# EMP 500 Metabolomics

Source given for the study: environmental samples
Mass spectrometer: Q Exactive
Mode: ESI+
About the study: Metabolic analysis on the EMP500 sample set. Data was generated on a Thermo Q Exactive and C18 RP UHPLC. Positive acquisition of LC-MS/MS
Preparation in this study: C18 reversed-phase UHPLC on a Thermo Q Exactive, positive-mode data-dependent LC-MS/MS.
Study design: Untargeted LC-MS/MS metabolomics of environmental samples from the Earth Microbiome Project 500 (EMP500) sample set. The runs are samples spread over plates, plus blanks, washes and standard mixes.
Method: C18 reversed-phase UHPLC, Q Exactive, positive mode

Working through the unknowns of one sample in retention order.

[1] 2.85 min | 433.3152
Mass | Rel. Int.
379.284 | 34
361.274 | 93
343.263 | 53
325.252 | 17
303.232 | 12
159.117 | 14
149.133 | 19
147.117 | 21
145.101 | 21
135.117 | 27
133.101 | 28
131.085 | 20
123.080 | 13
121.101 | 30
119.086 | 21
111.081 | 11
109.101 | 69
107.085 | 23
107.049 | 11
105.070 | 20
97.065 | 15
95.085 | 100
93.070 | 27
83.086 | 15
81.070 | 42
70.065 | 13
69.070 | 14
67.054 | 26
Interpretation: Neutral losses: 3 H2O to 379.284. Low-mass fragments fit 159.117 C12H15+, 149.133 C11H17+, 147.117 C11H15+, 145.101 C11H13+, 135.117 C10H15+, 133.101 C10H13+, 131.085 C10H11+, 121.101 C9H13+, 119.086 C9H11+, 111.081 C7H11O+, 109.101 C8H13+, 107.085 C8H11+, 107.049 C7H7O+, 105.070 C8H9+, 97.065 C6H9O+, 95.085 C7H11+, 93.070 C7H9+, 83.086 C6H11+, 81.070 C6H9+, 70.065 C4H8N+, 69.070 C5H9+, 67.054 C5H7+. Formula: undetermined. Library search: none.

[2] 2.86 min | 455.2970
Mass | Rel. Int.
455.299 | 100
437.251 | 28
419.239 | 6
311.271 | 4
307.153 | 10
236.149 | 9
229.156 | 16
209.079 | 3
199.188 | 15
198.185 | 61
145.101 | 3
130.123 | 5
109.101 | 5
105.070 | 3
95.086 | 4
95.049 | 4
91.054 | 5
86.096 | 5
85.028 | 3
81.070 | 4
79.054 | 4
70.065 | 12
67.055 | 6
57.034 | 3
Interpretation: Low-mass fragments fit 145.101 C11H13+, 130.123 C7H16NO+, 109.101 C8H13+, 105.070 C8H9+, 95.086 C7H11+, 95.049 C6H7O+, 91.054 C7H7+, 86.096 C5H12N+, 81.070 C6H9+, 79.054 C6H7+, 70.065 C4H8N+, 67.055 C5H7+. Possible markers: 70.065 (proline immonium). Formula: undetermined. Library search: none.

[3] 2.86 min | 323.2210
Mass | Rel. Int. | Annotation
323.223 | 41 | C19H31O4+ precursor
291.195 | 44 | C18H27O3+
291.049 | 100 | 
273.184 | 45 | C18H25O2+
159.117 | 30 | C12H15+
145.101 | 35 | C11H13+
135.080 | 31 | C9H11O+
133.101 | 33 | C10H13+
131.086 | 33 | C10H11+
127.075 | 25 | C7H11O2+
123.081 | 34 | C8H11O+
121.101 | 35 | C9H13+
119.085 | 36 | C9H11+
109.101 | 37 | C8H13+
109.065 | 79 | C7H9O+
107.086 | 37 | C8H11+
105.070 | 33 | C8H9+
99.080 | 99 | C6H11O+
97.065 | 35 | C6H9O+
95.085 | 52 | C7H11+
95.049 | 56 | C6H7O+
93.070 | 48 | C7H9+
91.054 | 25 | C7H7+
83.086 | 25 | C6H11+
81.070 | 86 | C6H9+
79.054 | 32 | C6H7+
67.055 | 52 | C5H7+
57.034 | 26 | C3H5O+
Interpretation: Ion formula C19H31O4+; adduct and structure open. Confidence 1.00.

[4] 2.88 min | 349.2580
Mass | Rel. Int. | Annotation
332.216 | 36 | 
331.223 | 45 | 
330.219 | 81 | 
312.209 | 43 | 
295.225 | 42 | 
277.215 | 100 | C18H29O2+
259.205 | 35 | C18H27O+
231.211 | 78 | C17H27+
193.159 | 38 | 
147.117 | 37 | C11H15+
141.127 | 41 | C9H17O+
135.117 | 31 | C10H15+
133.101 | 71 | C10H13+
127.112 | 35 | C8H15O+
121.101 | 41 | C9H13+
119.085 | 84 | C9H11+
109.101 | 62 | C8H13+
107.085 | 71 | C8H11+
105.070 | 41 | C8H9+
95.086 | 78 | C7H11+
93.070 | 76 | C7H9+
91.054 | 49 | C7H7+
83.086 | 33 | C6H11+
81.070 | 86 | C6H9+
71.086 | 40 | C5H11+
69.070 | 35 | C5H9+
67.055 | 66 | C5H7+
57.070 | 76 | C4H9+
Interpretation: C18H37O6+; most likely C18H36O6 as [M+H]+. No structure assigned. Likely class: Fatty Acyls. Confidence 0.90.
Candidates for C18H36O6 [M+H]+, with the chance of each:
  9,10,12,13-Tetrahydroxyoctadecanoic acid, CCCCCC(O)C(O)CC(O)C(O)CCCCCCCC(=O)O 0.18
  O=C(O)CCCCCCCC(O)CCC(O)C(O)CCCCCO (in silico) 0.05
  not listed 0.77

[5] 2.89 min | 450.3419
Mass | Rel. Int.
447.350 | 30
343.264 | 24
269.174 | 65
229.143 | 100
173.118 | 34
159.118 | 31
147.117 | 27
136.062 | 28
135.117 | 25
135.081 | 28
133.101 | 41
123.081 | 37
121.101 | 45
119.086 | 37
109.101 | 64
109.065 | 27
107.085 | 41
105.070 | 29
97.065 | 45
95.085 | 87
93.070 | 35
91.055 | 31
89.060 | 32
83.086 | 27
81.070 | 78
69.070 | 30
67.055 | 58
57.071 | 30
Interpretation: Candidate ion formulas, none certain: C23H48NO7+ (86% of fragment height). Assuming C23H48NO7+: peaks explained: 229.143 C12H21O4+, 173.118 C9H17O3+, 159.118 C12H15+, 147.117 C11H15+, 135.117 C10H15+, 135.081 C9H11O+, 133.101 C10H13+, 123.081 C8H11O+, 121.101 C9H13+, 119.086 C9H11+, 109.101 C8H13+, 109.065 C7H9O+, 107.085 C8H11+, 105.070 C8H9+, 97.065 C6H9O+, 95.085 C7H11+, 93.070 C7H9+, 91.055 C7H7+, 89.060 C4H9O2+, 83.086 C6H11+, 81.070 C6H9+, 69.070 C5H9+, 67.055 C5H7+, 57.071 C4H9+. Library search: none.

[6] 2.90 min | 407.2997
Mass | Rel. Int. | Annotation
335.258 | 29 | C21H35O3+
317.247 | 46 | C21H33O2+
169.159 | 27 | C11H21O+
161.132 | 29 | C12H17+
159.117 | 25 | C12H15+
151.075 | 26 | C9H11O2+
145.101 | 23 | C11H13+
141.127 | 24 | C9H17O+
135.117 | 39 | C10H15+
133.101 | 41 | C10H13+
131.085 | 25 | C10H11+
127.112 | 27 | C8H15O+
123.080 | 33 | C8H11O+
121.101 | 46 | C9H13+
119.086 | 44 | C9H11+
109.101 | 54 | C8H13+
107.085 | 31 | C8H11+
105.070 | 34 | C8H9+
95.086 | 93 | C7H11+
93.070 | 42 | C7H9+
85.065 | 35 | C5H9O+
83.086 | 26 | C6H11+
81.070 | 100 | C6H9+
79.054 | 26 | C6H7+
71.049 | 25 | C4H7O+
69.070 | 25 | C5H9+
67.055 | 60 | C5H7+
57.070 | 58 | C4H9+
Interpretation: C21H43O7+; most likely C21H42O7 as [M+H]+. No structure assigned. Likely class: Fatty Acyls. A better scan would help confirm this. Confidence 0.91.

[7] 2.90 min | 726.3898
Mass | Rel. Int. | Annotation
367.248 | 37 | C21H35O5+
349.237 | 78 | C21H33O4+
309.206 | 41 | C18H29O4+
275.200 | 48 | C18H27O2+
269.174 | 100 | C15H25O4+
257.189 | 18 | C18H25O+
255.159 | 23 | C14H23O4+
229.143 | 43 | C12H21O4+
177.127 | 28 | C12H17O+
173.132 | 18 | C13H17+
159.117 | 40 | C12H15+
149.132 | 20 | C11H17+
147.117 | 17 | C11H15+
145.101 | 17 | C11H13+
135.117 | 21 | C10H15+
133.101 | 27 | C10H13+
131.085 | 27 | C10H11+
121.101 | 19 | C9H13+
119.085 | 23 | C9H11+
109.101 | 23 | C8H13+
107.086 | 23 | C8H11+
105.070 | 18 | C8H9+
95.085 | 28 | C7H11+
93.070 | 33 | C7H9+
91.054 | 19 | C7H7+
85.029 | 18 | C4H5O2+
81.070 | 41 | C6H9+
67.054 | 24 | C5H7+
Interpretation: Ion formula probably C33H60NO16+. Confidence 0.59.

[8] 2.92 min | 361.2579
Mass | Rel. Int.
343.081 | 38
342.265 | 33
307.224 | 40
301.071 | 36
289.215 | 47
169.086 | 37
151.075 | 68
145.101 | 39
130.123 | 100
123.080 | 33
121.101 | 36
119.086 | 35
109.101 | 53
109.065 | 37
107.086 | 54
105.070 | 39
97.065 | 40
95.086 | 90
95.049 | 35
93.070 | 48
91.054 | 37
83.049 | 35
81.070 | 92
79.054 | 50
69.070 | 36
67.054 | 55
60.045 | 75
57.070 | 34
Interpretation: Low-mass fragments fit 145.101 C11H13+, 123.080 C8H11O+, 121.101 C9H13+, 119.086 C9H11+, 109.101 C8H13+, 109.065 C7H9O+, 107.086 C8H11+, 105.070 C8H9+, 95.086 C7H11+, 95.049 C6H7O+, 93.070 C7H9+, 91.054 C7H7+, 83.049 C5H7O+, 81.070 C6H9+, 79.054 C6H7+, 69.070 C5H9+, 67.054 C5H7+, 60.045 C2H6NO+, 57.070 C4H9+. Possible markers: 91.054 (benzyl or tropylium). Formula: undetermined. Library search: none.
